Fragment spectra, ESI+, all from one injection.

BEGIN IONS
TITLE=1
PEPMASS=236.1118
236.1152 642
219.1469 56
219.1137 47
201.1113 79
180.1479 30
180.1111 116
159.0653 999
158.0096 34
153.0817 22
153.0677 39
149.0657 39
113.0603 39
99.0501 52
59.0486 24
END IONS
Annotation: Formula candidates: C9H18NO6+ 0.22. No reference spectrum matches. Retention time: 2.3 min.

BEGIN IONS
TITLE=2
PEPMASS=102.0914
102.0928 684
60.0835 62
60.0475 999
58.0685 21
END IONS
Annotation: Best ion formula, uncertain: C5H12NO+. Some main peaks are unassigned, so the spectrum may be mixed. Retention time: 2.2 min.

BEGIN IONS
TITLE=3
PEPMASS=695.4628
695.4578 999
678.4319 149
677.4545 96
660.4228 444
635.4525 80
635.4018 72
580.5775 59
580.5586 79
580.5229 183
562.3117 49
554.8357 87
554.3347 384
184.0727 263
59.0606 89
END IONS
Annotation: Neutral losses: H2O to 677.4545, H2O + NH3 to 660.4228. Low-mass fragments fit 59.0606 C2H7N2+. Formula candidates: C41H63N2O7+ 0.17. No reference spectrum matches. Retention time: 2.4 min.

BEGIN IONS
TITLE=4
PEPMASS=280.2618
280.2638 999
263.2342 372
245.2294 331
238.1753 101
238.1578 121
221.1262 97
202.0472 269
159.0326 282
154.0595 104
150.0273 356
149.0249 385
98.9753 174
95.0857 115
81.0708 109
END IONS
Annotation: Neutral losses: NH3 to 263.2342. Composition C18H34NO+; not identified further. This scan alone may not settle the call. Retention time: 2.2 min.

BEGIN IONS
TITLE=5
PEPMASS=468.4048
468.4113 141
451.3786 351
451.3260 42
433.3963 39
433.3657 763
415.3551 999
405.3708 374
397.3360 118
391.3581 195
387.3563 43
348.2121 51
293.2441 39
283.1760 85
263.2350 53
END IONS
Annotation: Neutral losses: NH3 to 451.3786, H2O + NH3 to 433.3657. Best ion formula, uncertain: C28H54NO4+. This scan alone may not settle the call. Estimated probability 0.69. Retention time: 2.3 min.

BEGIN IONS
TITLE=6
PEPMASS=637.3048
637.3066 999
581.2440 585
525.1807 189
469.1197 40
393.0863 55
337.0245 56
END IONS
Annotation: Neutral losses: C4H8 to 581.2440. Best ion formula, uncertain: C33H51O8P2+. Another ion of the same compound would help confirm this. Estimated probability 0.75. Retention time: 2.5 min.

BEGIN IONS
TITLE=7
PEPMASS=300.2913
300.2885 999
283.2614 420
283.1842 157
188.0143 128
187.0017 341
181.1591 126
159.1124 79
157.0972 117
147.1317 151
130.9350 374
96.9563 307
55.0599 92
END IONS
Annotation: Best ion formula, uncertain: C18H38NO2+. This scan alone may not settle the call. Retention time: 2.4 min.

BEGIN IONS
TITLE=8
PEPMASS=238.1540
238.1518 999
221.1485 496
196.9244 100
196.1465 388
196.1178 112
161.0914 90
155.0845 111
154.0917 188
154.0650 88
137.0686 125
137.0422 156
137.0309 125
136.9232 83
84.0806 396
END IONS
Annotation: Low-mass fragments fit 84.0806 C5H10N+. Often a marker: 84.0806 (lysine or pipecolate immonium); isomers are possible. Formula: undetermined. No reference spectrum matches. Retention time: 2.2 min.

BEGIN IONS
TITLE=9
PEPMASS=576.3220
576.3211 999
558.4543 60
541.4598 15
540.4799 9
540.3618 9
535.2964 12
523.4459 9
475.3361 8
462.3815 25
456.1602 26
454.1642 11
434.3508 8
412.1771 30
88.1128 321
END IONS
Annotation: Low-mass fragments fit 88.1128 C5H14N+. Formula candidates: C28H52NO7P2+ 0.11. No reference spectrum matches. Retention time: 2.1 min.

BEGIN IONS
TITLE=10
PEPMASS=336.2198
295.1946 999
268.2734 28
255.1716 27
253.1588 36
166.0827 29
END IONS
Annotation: Formula candidates: C19H31ClN3+ 0.31. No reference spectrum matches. Retention time: 2.2 min.

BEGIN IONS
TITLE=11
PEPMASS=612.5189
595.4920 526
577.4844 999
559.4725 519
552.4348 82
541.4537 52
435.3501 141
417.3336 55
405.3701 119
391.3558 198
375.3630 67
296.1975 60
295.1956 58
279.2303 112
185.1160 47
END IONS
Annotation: Neutral losses: NH3 to 595.4920, H2O + NH3 to 577.4844. C36H70NO6+; most likely C36H66O6 as [M+NH4]+. No structure assigned. Estimated probability 0.85. Retention time: 2.2 min.

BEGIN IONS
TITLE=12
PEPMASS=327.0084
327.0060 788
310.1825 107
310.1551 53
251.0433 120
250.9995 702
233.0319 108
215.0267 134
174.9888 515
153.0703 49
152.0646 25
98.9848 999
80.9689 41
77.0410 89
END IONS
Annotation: Best ion formula, uncertain: C9H19Cl3O4P+. This scan alone may not settle the call. Retention time: 2.2 min.

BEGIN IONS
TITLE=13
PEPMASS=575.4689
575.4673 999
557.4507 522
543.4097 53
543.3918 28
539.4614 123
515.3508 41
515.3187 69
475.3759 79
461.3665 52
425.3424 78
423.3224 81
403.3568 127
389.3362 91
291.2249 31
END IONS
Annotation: Best ion formula, uncertain: C36H63O5+. Another ion of the same compound would help confirm this. Retention time: 2.6 min.

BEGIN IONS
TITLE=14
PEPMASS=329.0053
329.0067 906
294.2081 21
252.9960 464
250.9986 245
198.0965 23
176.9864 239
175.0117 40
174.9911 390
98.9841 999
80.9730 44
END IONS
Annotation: Best ion formula, uncertain: C9H19Cl3O4P+. What was isolated is the M+2 isotope of that ion. Estimated probability 0.70. Retention time: 2.3 min.

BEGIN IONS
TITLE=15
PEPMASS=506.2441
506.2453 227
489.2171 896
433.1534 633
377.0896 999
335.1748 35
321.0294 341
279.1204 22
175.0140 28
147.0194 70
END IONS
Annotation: Neutral losses: NH3 to 489.2171. C23H42NO7P2+; most likely C23H38O7P2 as [M+NH4]+. No structure assigned. Estimated probability 0.81. Retention time: 2.1 min.
Structure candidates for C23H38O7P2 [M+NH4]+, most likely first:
- CC(C)(C)c1cc(C(C)(C)C)c(OP2OCC3(CO2)COP(=O)(O)OC3)c(C(C)(C)C)c1 (in silico), p=18%
- other, p=82%

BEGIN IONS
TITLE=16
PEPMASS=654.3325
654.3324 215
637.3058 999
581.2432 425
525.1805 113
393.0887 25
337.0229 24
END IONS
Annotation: Neutral losses: NH3 to 637.3058. [M+NH4]+ of C33H50O8P2; best candidate, uncertain: CC(C)(C)c1ccc(OP2(=O)OCC3(CO2)COP(=O)(Oc2ccc(C(C)(C)C)cc2C(C)(C)C)OC3)c(C(C)(C)C)c1. Estimated probability 0.63. Retention time: 2.5 min.
Structure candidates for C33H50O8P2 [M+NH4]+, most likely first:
- CC(C)(C)c1ccc(OP2(=O)OCC3(CO2)COP(=O)(Oc2ccc(C(C)(C)C)cc2C(C)(C)C)OC3)c(C(C)(C)C)c1, p=63%
- other, p=37%

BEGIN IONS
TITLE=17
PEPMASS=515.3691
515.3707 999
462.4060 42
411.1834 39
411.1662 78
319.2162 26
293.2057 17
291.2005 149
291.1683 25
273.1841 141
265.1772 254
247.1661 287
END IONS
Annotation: Best ion formula, uncertain: C30H52NaO5+. This scan alone may not settle the call. Estimated probability 0.70. Retention time: 2.2 min.

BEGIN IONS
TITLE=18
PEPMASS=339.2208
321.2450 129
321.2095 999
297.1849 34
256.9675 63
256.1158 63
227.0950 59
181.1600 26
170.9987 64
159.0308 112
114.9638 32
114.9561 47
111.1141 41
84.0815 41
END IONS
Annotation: Neutral losses: H2O to 321.2095. Formula candidates: C17H31N4OS+ 0.09. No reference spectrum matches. Retention time: 2.4 min.

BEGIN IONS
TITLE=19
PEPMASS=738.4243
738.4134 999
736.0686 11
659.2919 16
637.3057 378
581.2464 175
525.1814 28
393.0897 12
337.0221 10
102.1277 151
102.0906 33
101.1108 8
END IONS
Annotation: Low-mass fragments fit 102.1277 C6H16N+. Formula candidates: C35H64NO15+ 0.15. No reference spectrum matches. Retention time: 2.7 min.

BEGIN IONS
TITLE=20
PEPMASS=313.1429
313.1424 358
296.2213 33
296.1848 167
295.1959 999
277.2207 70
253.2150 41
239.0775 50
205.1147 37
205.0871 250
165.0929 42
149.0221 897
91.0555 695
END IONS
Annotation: Composition C19H21O4+; not identified further. This scan alone may not settle the call. Retention time: 2.2 min.

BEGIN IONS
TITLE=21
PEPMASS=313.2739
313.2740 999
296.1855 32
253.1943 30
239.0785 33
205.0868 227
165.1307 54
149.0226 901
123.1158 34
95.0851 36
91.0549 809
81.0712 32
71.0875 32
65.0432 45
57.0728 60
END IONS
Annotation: Best ion formula, uncertain: C19H37O3+. Another ion of the same compound would help confirm this. Retention time: 2.6 min.

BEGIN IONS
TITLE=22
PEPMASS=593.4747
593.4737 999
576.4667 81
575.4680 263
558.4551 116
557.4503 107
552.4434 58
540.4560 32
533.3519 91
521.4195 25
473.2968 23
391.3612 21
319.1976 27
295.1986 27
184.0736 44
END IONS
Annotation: Composition C36H65O6+; not identified further. This scan alone may not settle the call. Retention time: 2.2 min.

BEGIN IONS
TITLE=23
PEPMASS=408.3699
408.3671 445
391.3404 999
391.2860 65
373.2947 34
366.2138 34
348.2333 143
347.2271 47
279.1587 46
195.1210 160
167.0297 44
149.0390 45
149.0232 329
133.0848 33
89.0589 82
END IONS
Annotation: C22H50NO5+; most likely C22H46O5 as [M+NH4]+. No structure assigned. This scan alone may not settle the call. Estimated probability 0.71. Retention time: 2.7 min.
Structure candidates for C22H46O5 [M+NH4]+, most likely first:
- 2-[2-[2-(2-tetradecoxyethoxy)ethoxy]ethoxy]ethanol, CCCCCCCCCCCCCCOCCOCCOCCOCCO, p=36%
- other, p=64%

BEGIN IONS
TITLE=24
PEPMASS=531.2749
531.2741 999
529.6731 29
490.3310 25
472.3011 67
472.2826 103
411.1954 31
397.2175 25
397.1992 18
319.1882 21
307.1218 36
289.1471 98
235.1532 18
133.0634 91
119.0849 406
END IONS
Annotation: Best ion formula, uncertain: C33H39O6+. Another ion of the same compound would help confirm this. Estimated probability 0.60. Retention time: 2.1 min.

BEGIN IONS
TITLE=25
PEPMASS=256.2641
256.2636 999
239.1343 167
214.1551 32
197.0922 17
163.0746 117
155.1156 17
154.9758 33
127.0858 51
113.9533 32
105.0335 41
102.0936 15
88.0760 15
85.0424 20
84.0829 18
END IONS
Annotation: Best ion formula, uncertain: C16H34NO+. This spectrum alone may not be enough to confirm it. Retention time: 2.5 min.

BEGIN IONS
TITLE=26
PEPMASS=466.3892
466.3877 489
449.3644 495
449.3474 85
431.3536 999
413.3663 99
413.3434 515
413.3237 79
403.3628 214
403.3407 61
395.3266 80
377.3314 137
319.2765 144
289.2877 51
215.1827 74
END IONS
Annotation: Neutral losses: NH3 to 449.3644, H2O + NH3 to 431.3536. A weak lead: FA 28:4;O2, C28H48O4, [M+NH4]+. This scan alone may not settle the call. Estimated probability 0.55. Retention time: 2.2 min.

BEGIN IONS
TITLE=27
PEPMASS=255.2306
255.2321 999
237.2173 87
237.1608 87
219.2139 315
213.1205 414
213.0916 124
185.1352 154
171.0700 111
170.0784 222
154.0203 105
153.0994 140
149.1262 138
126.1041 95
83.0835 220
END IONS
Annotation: Best ion formula, uncertain: C16H31O2+. This scan alone may not settle the call. Retention time: 2.2 min.

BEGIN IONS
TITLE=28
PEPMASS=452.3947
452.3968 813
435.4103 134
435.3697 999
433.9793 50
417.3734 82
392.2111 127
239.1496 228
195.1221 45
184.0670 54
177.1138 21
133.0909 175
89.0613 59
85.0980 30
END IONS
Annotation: Neutral losses: NH3 to 435.3697. C24H54NO6+; most likely C24H50O6 as [M+NH4]+. No structure assigned. This scan alone may not settle the call. Estimated probability 0.92. Retention time: 2.6 min.
Structure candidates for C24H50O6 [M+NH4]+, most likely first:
- CCCCCCCCCCCCCCOCCOCCOCCOCCOCCO, p=41%
- CCCCCCCCCCCCC(C)OCCOCCOCCOCCOCCO (in silico), p=5%
- other, p=54%

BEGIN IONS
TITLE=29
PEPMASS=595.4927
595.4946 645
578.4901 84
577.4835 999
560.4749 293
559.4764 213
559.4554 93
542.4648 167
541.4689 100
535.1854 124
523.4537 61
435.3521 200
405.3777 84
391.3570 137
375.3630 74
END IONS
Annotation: Neutral losses: H2O to 577.4835. Best ion formula, uncertain: C36H67O6+. This scan alone may not settle the call. Estimated probability 0.77. Retention time: 2.3 min.

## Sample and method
Organism: Homo sapiens
Material: plasma
Project: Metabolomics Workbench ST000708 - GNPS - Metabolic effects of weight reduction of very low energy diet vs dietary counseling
